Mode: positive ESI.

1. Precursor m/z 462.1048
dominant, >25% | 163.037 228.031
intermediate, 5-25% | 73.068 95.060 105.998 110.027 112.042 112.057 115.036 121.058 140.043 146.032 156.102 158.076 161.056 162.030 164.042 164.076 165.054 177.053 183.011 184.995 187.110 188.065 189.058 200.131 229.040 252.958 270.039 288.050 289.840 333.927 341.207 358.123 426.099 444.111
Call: Best ion formula, uncertain: C18H24NO11S+. A better scan would help confirm this. Confidence 0.73. Observed at 2.5 min.

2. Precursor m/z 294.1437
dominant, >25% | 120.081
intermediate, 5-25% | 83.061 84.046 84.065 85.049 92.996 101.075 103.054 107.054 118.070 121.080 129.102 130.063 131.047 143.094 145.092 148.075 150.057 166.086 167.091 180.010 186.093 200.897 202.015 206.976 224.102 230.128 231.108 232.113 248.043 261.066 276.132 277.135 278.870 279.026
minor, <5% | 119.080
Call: Fragments: 224.102 C10H14N3O3+, 166.086 C9H12NO2+, 129.102 C6H13N2O+, 120.081 C8H10N+, 103.054 C8H7+, 83.061 C4H7N2+. Likely formula C14H19N3O4 ([M+H]+, ion C14H20N3O4+). Class: Carboxylic acids and derivatives. Confidence 0.86. Observed at 2.7 min.
Possible structures for C14H19N3O4 [M+H]+ (probability): NC(=O)C(Cc1ccccc1)NC(=O)CCC(N)C(=O)O: 0.39; Phe-Gln, NC(=O)CCC(NC(=O)C(N)Cc1ccccc1)C(=O)O: 0.05; Phenylalanyl-Gamma-glutamate, NC(CCC(=O)NC(=O)C(N)Cc1ccccc1)C(=O)O: 0.04; Gln-Phe, NC(=O)CCC(N)C(=O)NC(Cc1ccccc1)C(=O)O: 0.04; not listed: 0.48

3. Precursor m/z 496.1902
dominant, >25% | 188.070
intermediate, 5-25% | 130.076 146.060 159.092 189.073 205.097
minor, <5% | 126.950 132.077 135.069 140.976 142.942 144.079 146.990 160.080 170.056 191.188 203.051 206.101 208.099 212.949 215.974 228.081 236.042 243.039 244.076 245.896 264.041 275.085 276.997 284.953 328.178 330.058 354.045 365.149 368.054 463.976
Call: Fragment formulas: 243.039 C12H7N2O4+, 205.097 C11H13N2O2+, 203.051 C3H11N2O8+, 188.070 C11H10NO2+, 159.092 C10H11N2+, 146.060 C9H8NO+. Likely formula C22H29N3O10 ([M+H]+, ion C22H30N3O10+). Class: Carboxylic acids and derivatives. Confidence 0.80. Observed at 3.0 min.

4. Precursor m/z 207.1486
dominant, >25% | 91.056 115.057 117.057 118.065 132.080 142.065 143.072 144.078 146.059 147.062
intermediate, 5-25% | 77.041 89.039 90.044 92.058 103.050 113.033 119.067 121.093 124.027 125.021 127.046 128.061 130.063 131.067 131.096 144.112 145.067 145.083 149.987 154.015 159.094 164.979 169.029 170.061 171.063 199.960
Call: Best ion formula, uncertain: C12H19N2O+. A better scan would help confirm this. Some main peaks are unassigned, so the spectrum may be mixed. Observed at 3.1 min.

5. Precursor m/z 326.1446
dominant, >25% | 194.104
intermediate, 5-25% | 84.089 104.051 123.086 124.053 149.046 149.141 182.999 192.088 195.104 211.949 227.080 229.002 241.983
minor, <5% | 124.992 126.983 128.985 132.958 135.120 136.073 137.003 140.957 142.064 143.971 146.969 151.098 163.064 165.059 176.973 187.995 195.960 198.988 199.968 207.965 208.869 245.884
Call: Mass differences fit C5H8O4 to 194.104. Best ion formula, uncertain: C13H20N5O5+. Confidence 0.53. Observed at 3.2 min.

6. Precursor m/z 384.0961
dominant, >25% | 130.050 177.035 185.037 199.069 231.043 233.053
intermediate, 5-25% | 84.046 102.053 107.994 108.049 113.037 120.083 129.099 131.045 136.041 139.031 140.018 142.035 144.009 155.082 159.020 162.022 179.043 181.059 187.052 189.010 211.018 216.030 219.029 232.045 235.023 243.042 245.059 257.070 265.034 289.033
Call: Fragments with one fitting formula: 130.050 C5H8NO3+. No confident formula. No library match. Observed at 3.4 min.

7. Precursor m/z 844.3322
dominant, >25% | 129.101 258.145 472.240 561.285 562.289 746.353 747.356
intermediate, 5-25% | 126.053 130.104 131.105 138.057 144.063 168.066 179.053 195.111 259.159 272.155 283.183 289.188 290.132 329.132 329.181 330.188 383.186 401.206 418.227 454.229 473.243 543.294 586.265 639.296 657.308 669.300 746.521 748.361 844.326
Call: Mass differences fit H3PO4 to 746.353. [M+H]+ of C31H54N7O18P; probably CC(=O)NC1C(OP(=O)(O)O)OC(CO)C(O)C1OC(C)C(=O)NC(C)C(=O)NC(CCC(=O)NC(CCCCN)C(=O)NC(C)C(=O)NC(C)C(=O)O)C(=O)O or a near isomer. Confidence 0.74. Observed at 3.5 min.
Possible structures for C31H54N7O18P [M+H]+ (probability): CC(=O)NC1C(OP(=O)(O)O)OC(CO)C(O)C1OC(C)C(=O)NC(C)C(=O)NC(CCC(=O)NC(CCCCN)C(=O)NC(C)C(=O)NC(C)C(=O)O)C(=O)O: 0.74; not listed: 0.26

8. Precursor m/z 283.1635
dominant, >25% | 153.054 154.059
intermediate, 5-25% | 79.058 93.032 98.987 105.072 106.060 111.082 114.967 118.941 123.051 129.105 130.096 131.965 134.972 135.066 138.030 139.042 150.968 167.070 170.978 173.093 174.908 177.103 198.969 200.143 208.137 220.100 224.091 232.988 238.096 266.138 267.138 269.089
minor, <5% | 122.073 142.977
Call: Mass differences fit NH3 to 266.138. Likely formula C14H22N2O4 ([M+H]+, ion C14H23N2O4+). A better scan would help confirm this. Confidence 0.72. Observed at 3.5 min.

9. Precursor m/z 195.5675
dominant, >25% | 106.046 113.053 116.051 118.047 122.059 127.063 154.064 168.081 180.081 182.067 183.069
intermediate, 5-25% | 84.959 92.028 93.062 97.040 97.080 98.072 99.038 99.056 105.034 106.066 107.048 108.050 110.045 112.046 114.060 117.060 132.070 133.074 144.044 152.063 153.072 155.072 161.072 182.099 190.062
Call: No confident formula. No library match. Observed at 3.5 min.

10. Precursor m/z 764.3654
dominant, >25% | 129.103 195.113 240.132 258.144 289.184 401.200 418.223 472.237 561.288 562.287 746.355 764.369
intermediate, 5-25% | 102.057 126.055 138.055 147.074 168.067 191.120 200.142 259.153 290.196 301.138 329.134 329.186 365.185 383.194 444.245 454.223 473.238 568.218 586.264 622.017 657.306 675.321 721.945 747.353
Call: Mass differences fit H2O to 746.355, C8H13NO5 to 561.288. Assigned ions: 746.355 C31H52N7O14+, 454.223 C15H32N7O9+, 195.113 C10H15N2O2+. [M+H]+ of C31H53N7O15; a weak lead is CC(=O)NC1C(O)OC(CO)C(O)C1OC(C)C(=O)NC(C)C(=O)NC(CCC(=O)NC(CCCCN)C(=O)NC(C)C(=O)NC(C)C(=O)O)C(=O)O or something close to it. Class: Polypeptides. Confidence 0.59. Observed at 3.5 min.
Possible structures for C31H53N7O15 [M+H]+ (probability): CC(=O)NC1C(O)OC(CO)C(O)C1OC(C)C(=O)NC(C)C(=O)NC(CCC(=O)NC(CCCCN)C(=O)NC(C)C(=O)NC(C)C(=O)O)C(=O)O: 0.59; not listed: 0.41

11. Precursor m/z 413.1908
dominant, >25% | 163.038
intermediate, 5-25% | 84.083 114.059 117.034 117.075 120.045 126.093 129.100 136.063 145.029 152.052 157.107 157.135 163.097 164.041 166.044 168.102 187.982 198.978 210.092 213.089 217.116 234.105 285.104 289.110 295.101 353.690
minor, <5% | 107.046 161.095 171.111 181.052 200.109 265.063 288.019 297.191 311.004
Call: Best ion formula, uncertain: C19H29N2O8+. A better scan would help confirm this. Confidence 0.67. Observed at 3.6 min.
Possible structures for C19H28N2O8 [M+H]+ (probability): O=C(C=Cc1ccc(O)c(O)c1)NCCCCNCC(=O)C(O)C(O)C(O)CO (in silico): 0.12; not listed: 0.88

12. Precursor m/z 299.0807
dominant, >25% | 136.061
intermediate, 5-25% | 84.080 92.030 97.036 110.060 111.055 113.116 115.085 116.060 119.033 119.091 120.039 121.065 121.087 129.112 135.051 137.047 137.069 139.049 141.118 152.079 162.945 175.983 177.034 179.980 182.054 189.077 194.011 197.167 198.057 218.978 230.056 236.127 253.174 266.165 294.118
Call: Fragments with one fitting formula: 111.055 C5H7N2O+, 84.080 C5H10N+. Formula candidates: C11H15N4O4S+ 0.13. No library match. Observed at 3.6 min.

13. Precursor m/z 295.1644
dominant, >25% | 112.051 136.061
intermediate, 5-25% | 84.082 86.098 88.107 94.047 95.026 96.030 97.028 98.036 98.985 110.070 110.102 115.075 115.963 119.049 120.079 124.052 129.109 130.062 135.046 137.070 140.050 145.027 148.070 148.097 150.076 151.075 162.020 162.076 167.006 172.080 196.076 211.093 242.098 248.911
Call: [M+H]+ of C15H22N2O4; probably H-Tyr-Leu-OH, CC(C)CC(NC(=O)C(N)Cc1ccc(O)cc1)C(=O)O or a near isomer. A better scan would help confirm this. Confidence 0.70. Observed at 3.7 min.
Possible structures for C15H22N2O4 [M+H]+ (probability): H-Tyr-Leu-OH, CC(C)CC(NC(=O)C(N)Cc1ccc(O)cc1)C(=O)O: 0.29; H-Tyr-Ile-OH, CCC(C)C(NC(=O)C(N)Cc1ccc(O)cc1)C(=O)O: 0.07; not listed: 0.64

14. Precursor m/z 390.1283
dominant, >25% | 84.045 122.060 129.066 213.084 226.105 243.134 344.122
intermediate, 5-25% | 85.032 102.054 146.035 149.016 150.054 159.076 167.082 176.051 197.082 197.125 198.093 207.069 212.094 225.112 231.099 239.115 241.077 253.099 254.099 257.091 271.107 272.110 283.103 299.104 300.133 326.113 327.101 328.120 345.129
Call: Mass differences fit CH2O2 to 344.122, CH2O2 + H2O to 326.113. Fragments with one fitting formula: 102.054 C4H8NO2+, 84.045 C4H6NO+. Often a marker: 84.045 (glutamate or glutamine fragment); isomers are possible. No confident formula. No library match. Observed at 3.7 min.

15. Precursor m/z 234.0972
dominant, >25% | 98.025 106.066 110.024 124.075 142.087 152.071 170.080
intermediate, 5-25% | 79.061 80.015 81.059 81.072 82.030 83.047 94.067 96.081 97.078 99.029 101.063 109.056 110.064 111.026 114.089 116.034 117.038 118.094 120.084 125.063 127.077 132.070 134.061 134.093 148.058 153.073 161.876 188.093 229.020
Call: Mass differences fit CH2O2 to 188.093, CH2O2 + H2O to 170.080. Likely formula C9H15NO6 ([M+H]+, ion C9H16NO6+). Class: Carboxylic acids and derivatives. A better scan would help confirm this. Confidence 0.92. Observed at 3.7 min.
Possible structures for C9H15NO6 [M+H]+ (probability): CC(C)C(NC(=O)C(O)CC(=O)O)C(=O)O: 0.41; 2-[(1-carboxy-2-methylpropyl)amino]butanedioic acid, CC(C)C(NC(CC(=O)O)C(=O)O)C(=O)O: 0.13; CC(C)C(O)C1(C(=O)O)NC(=O)C(O)C1O: 0.06; CC(C)C(NC(=O)CC(O)C(=O)O)C(=O)O: 0.03; not listed: 0.37

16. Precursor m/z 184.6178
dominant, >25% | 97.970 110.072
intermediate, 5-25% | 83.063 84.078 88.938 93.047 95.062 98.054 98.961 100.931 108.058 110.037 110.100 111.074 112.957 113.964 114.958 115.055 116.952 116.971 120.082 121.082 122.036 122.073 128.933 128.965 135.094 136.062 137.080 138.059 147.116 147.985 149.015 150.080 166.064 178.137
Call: No confident formula. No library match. Observed at 3.8 min.

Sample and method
Source: Solanum tuberosum
Acquired on: maXis Impact
Preparation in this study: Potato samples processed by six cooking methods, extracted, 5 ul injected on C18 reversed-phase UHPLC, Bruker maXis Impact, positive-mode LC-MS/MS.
Run details: material: potato tuber; method: C18 reversed-phase, positive polarity, maXis Impact; treatment: raw (unprocessed); flesh color: Red; strain: All Red
Study: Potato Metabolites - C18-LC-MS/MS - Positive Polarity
Tags: Potato metabolites
MassIVE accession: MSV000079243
